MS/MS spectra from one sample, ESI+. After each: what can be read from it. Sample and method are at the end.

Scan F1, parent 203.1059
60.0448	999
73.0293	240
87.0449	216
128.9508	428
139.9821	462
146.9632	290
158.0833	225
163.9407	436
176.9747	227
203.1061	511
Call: Neutral losses: CH3NO to 158.0833. Small ions: 87.0449 C4H7O2+, 73.0293 C3H5O2+. Eluted at 3.7 min.

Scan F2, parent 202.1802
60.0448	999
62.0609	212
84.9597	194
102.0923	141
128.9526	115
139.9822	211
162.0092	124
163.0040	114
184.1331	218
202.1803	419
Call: Ion formula probably C11H24NO2+. Eluted at 1.5 min.
Candidates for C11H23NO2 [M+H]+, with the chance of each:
  10% 4-Hydroxy-1-(2-hydroxyethyl)-2,2,6,6-tetramethylpiperidine, CC1(C)CC(O)CC(C)(C)N1CCO
  90% something else

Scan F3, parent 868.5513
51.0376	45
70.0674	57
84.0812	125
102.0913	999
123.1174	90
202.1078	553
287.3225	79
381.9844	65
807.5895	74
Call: Small ions: 123.1174 C9H15+, 84.0812 C5H10N+. Eluted at 2.0 min.

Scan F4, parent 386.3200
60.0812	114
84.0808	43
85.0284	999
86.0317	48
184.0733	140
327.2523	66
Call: Small ions: 85.0284 C4H5O2+, 60.0812 C3H10N+. Eluted at 5.0 min.

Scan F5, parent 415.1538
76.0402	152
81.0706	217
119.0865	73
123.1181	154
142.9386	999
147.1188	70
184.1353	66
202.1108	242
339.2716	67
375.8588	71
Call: Small ions: 81.0706 C6H9+, 76.0402 C2H6NO2+. Eluted at 4.0 min.

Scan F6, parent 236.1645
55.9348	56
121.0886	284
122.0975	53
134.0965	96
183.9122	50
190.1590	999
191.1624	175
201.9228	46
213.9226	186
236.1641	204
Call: Likely formula C14H21NO2 ([M+H]+, ion C14H22NO2+). Likely class: Carboxylic acids and derivatives. A better scan would help confirm this. Eluted at 4.7 min.
Candidates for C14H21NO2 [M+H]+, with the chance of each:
  16% 2-(2,6-dimethylanilino)-4-methylpentanoic acid, Cc1cccc(C)c1NC(CC(C)C)C(=O)O
  13% 2-(3,5-dimethylanilino)-4-methylpentanoic acid, Cc1cc(C)cc(NC(CC(C)C)C(=O)O)c1
  71% something else

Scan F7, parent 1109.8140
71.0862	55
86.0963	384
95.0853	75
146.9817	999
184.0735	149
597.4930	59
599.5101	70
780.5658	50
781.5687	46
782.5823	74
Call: Small ions: 95.0853 C7H11+, 86.0963 C5H12N+, 71.0862 C5H11+. Eluted at 5.6 min.

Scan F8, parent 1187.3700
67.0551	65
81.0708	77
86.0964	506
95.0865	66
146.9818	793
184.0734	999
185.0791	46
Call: Small ions: 86.0964 C5H12N+, 81.0708 C6H9+, 67.0551 C5H7+. Eluted at 5.9 min.

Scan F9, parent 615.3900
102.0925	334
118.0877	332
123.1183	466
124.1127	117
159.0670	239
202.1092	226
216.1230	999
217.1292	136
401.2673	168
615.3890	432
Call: Small ions: 124.1127 C8H14N+. Eluted at 3.1 min.

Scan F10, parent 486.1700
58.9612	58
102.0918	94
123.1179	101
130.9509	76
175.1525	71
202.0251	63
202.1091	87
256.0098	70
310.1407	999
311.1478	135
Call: Ion formula probably C23H29NNaO9+. Another ion of the same compound would help confirm this. Eluted at 3.1 min.

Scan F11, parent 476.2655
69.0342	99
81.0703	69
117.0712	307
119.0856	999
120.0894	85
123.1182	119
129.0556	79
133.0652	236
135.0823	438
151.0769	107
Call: Small ions: 119.0856 C9H11+, 81.0703 C6H9+, 69.0342 C4H5O+. Eluted at 3.9 min.

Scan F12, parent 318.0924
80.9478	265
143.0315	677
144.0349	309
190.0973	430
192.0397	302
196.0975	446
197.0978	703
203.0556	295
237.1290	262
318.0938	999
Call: Unknown. Eluted at 0.4 min.

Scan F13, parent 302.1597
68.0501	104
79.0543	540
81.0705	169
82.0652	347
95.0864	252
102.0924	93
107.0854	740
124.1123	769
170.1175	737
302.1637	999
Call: Candidate ion formulas, none certain: C14H24NO6+, score 0.81. Assuming C14H24NO6+: main product ions: 170.1175 C9H16NO2+, 107.0854 C8H11+, 79.0543 C6H7+. Neutral losses: C5H8O4 to 170.1175. Eluted at 1.5 min.

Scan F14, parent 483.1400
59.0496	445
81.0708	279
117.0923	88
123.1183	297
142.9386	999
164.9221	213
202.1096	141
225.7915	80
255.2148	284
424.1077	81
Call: Small ions: 81.0708 C6H9+, 59.0496 C3H7O+. Eluted at 4.0 min.

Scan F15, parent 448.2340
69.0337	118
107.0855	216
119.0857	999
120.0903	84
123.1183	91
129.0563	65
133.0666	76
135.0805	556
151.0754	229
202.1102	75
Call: Likely formula C24H30O7 ([M+NH4]+, ion C24H34NO7+). Eluted at 3.7 min.

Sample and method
Sample origin: Homo sapiens
Acquired on: Q Exactive
Preparation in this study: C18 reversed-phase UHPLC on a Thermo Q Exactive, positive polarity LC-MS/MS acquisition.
Sample: method: C18 RP-UHPLC, positive mode, Q Exactive; material: blood plasma
Study: ONR HumanStudy
